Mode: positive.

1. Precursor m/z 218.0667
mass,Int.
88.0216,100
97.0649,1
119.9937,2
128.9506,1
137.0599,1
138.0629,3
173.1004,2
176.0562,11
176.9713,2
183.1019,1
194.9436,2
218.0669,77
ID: Tentative composition C9H16NOS2+. It comes off at 102 s.
Peak assignments: m/z 88.0216 C3H6NS+; m/z 176.0562 C7H14NS2+ (C2H2O lost); m/z 218.0669 C9H16NOS2+ precursor

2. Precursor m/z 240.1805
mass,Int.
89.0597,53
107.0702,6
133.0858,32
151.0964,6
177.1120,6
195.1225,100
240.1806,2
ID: Likely 3,6,9,12-Tetraoxatetradecan-1-ol, CCOCCOCCOCCOCCO (C10H22O5, [M+NH4]+). Likely class: Organooxygen compounds. It comes off at 99 s.
Candidates for C10H22O5 [M+NH4]+, with the chance of each: 3,6,9,12-Tetraoxatetradecan-1-ol, CCOCCOCCOCCOCCO, p=0.73; other, p=0.27
Peak assignments: m/z 89.0597 C4H9O2+; m/z 107.0702 C4H11O3+ (*OCCOCCO); m/z 151.0964 C6H15O4+ (*OCCOCCOCCO); m/z 177.1120 C8H17O4+ (C2H9NO lost); m/z 195.1225 C8H19O5+ (C2H7N lost); m/z 240.1806 C10H26NO5+ precursor

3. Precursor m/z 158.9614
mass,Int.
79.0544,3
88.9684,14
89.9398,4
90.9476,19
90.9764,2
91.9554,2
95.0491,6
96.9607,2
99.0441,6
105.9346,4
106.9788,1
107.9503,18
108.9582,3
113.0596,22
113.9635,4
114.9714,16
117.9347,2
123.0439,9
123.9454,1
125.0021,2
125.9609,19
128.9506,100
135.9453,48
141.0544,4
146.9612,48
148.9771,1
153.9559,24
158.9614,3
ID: Likely inorganic or metal-containing ion. It comes off at 90 s.

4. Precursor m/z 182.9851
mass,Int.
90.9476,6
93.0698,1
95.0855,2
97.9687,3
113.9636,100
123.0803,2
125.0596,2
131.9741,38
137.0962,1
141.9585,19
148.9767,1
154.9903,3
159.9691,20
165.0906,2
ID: Likely inorganic or metal-containing ion. It comes off at 95 s.

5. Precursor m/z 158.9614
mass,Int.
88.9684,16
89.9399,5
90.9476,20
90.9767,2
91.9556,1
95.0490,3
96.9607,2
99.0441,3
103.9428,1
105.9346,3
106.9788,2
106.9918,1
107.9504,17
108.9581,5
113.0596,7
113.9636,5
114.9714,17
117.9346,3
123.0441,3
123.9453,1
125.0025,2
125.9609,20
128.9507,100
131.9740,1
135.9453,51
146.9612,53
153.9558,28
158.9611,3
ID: Likely inorganic or metal-containing ion. It comes off at 95 s.

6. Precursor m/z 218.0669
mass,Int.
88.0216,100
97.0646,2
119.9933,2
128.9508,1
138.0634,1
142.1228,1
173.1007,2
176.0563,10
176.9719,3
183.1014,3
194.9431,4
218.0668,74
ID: Tentative composition C9H16NOS2+. It comes off at 96 s.
Peak assignments: m/z 88.0216 C3H6NS+; m/z 176.0563 C7H14NS2+ (C2H2O lost); m/z 218.0668 C9H16NOS2+ precursor

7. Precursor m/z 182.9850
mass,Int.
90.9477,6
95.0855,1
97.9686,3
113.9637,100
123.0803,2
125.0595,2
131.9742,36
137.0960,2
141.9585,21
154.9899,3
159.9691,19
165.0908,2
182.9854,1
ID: Likely inorganic or metal-containing ion. It comes off at 101 s.

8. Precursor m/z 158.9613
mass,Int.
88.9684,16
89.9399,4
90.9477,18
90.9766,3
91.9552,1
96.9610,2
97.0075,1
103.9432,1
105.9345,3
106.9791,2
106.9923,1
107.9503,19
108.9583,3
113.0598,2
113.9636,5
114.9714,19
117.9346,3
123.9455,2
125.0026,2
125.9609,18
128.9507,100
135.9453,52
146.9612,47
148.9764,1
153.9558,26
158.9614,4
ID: Likely inorganic or metal-containing ion. It comes off at 107 s.

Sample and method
Source given for the study: environmental samples
Mass spectrometer: Q Exactive
Preparation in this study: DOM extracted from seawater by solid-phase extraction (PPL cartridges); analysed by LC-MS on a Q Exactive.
This injection: method: Q Exactive LC-MS; material: coral reef seawater dissolved organic matter; extract: solid-phase extraction (PPL); setting: coral reef
Data set: DOM - Curacao Coral Reef
Keywords: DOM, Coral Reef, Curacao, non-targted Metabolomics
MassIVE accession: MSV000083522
